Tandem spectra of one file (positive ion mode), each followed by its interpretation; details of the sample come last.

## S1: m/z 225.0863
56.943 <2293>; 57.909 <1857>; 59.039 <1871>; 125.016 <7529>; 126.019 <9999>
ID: Ion formula probably C10H13N2O4+. A better scan would help confirm this. Much of the strong signal is not assigned to this ion. Eluted at 1223 s. Collision energy 53.

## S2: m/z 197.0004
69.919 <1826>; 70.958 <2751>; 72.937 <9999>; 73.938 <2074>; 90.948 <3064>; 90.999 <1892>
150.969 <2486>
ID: Reads as inorganic or metal-containing ion. A better scan would help confirm this. Confidence 0.78. Eluted at 1216 s. Collision energy 53.

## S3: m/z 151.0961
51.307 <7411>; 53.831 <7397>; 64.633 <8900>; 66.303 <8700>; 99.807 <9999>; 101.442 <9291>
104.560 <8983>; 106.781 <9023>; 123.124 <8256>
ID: Ion formula probably C6H15O4+. A better scan would help confirm this. Much of the strong signal is not assigned to this ion. Eluted at 1216 s. Collision energy 53.

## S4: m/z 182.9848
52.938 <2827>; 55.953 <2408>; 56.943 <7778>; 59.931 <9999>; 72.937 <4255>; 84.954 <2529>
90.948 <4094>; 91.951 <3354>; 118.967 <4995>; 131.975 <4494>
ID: Reads as inorganic or metal-containing ion. Confidence 0.80. Eluted at 1222 s. Collision energy 53.

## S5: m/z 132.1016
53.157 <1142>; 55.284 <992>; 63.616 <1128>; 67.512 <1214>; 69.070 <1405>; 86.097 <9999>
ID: C6H14NO2+; most likely C6H13NO2 as [M+H]+. No structure assigned. Likely class: Carboxylic acids and derivatives. Confidence 0.99. Eluted at 1216 s. Collision energy 53.
Chance of each structure for C6H13NO2 [M+H]+: Isoleucine, CCC(C)C(N)C(=O)O 0.17; Norleucine, CCCCC(N)C(=O)O 0.06; not listed 0.77
Assigned peaks: 69.070 C5H9+; 86.097 C5H12N+

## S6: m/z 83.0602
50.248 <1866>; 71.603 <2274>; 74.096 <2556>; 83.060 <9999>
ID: Ion formula probably C4H7N2+. A better scan would help confirm this. Eluted at 1219 s. Collision energy 53.

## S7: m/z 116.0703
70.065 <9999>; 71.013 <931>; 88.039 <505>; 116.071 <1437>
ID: Tentatively Proline, O=C(O)C1CCCN1 (C5H9NO2, [M+H]+). Likely class: Carboxylic acids and derivatives. Confidence 0.59. Eluted at 1216 s. Collision energy 53.
Chance of each structure for C5H9NO2 [M+H]+: Proline, O=C(O)C1CCCN1 0.59; not listed 0.41
Assigned peaks: 70.065 C4H8N+; 71.013 C3H3O2+; 88.039 C3H6NO2+; 116.071 C5H10NO2+ precursor

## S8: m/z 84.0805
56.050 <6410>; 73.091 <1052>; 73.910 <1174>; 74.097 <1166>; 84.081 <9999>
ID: C5H10N+; most likely C5H9N as [M+H]+. No structure assigned. Confidence 0.77. The spectrum may be mixed. Eluted at 1226 s. Collision energy 53.
Chance of each structure for C5H9N [M+H]+: Pentanenitrile, CCCCC#N 0.33; 2-Methylbutyronitrile, CCC(C)C#N 0.06; not listed 0.61
Assigned peaks: 56.050 C3H6N+; 84.081 C5H10N+ precursor

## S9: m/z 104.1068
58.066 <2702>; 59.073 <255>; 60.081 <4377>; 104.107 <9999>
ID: Tentatively Choline, C[N+](C)(C)CCO (C5H14NO, [M]+). Likely class: Organonitrogen compounds. Confidence 0.67. Eluted at 1216 s. Collision energy 53.
Chance of each structure for C5H14NO [M]+: Choline, C[N+](C)(C)CCO 0.67; not listed 0.33
Assigned peaks: 58.066 C3H8N+; 60.081 C3H10N+; 104.107 C5H14NO+ precursor

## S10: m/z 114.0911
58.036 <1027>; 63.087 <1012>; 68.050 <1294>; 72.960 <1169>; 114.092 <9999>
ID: C6H12NO+; most likely C6H11NO as [M+H]+. No structure assigned. The spectrum may be mixed. Eluted at 1220 s. Collision energy 53.

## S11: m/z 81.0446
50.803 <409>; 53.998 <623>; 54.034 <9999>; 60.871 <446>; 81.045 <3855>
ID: C4H5N2+; most likely C4H4N2 as [M+H]+. No structure assigned. Confidence 0.91. Eluted at 1225 s. Collision energy 53.
Chance of each structure: Pyrimidine, c1cncnc1 as [M+H]+ 0.18; 1H-imidazol-5-ylmethanol, OCc1cnc[nH]1 as [M+H-H2O]+ 0.07; Pyrazine, c1cnccn1 as [M+H]+ 0.03; not listed 0.72
Assigned peaks: 54.034 C3H4N+; 81.045 C4H5N2+ precursor

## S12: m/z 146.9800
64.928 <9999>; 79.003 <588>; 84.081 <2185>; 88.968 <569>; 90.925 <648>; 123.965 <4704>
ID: Reads as inorganic or metal-containing ion. Confidence 0.80. Eluted at 1219 s. Collision energy 53.

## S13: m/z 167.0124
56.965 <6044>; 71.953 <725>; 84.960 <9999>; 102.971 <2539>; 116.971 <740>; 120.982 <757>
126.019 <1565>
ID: Probably not a sample metabolite as such: calcium adduct ion, CaC5H7N2O2+. Confidence 0.75. Eluted at 1225 s. Collision energy 53.

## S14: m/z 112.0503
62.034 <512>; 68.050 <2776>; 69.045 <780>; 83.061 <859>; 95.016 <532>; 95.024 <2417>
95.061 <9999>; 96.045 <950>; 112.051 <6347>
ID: Composition C4H6N3O+; not identified further. The spectrum may be mixed. Eluted at 1223 s. Collision energy 53.

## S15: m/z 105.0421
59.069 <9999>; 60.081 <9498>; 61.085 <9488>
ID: Composition C4H6N2Na+; not identified further. This ion alone may not settle the call. Eluted at 1219 s. Collision energy 53.

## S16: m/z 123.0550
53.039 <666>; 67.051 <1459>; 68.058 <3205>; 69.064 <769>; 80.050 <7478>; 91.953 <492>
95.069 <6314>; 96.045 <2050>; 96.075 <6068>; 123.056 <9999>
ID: Best structure, with high confidence: Nicotinamide, NC(=O)c1cccnc1 (C6H6N2O, [M+H]+). The spectrum may be mixed. Eluted at 1226 s. Collision energy 53.

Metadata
Organism: Rattus norvegicus
Instrument: Thermo Q Exactive Orbitrap
Study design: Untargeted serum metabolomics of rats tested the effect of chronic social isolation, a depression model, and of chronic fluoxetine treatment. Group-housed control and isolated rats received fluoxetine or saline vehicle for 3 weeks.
Treatment: vehicle (saline)
Time: 3 weeks treatment
Material: serum
Health: control (group housed)
This injection: group: Control
Dataset: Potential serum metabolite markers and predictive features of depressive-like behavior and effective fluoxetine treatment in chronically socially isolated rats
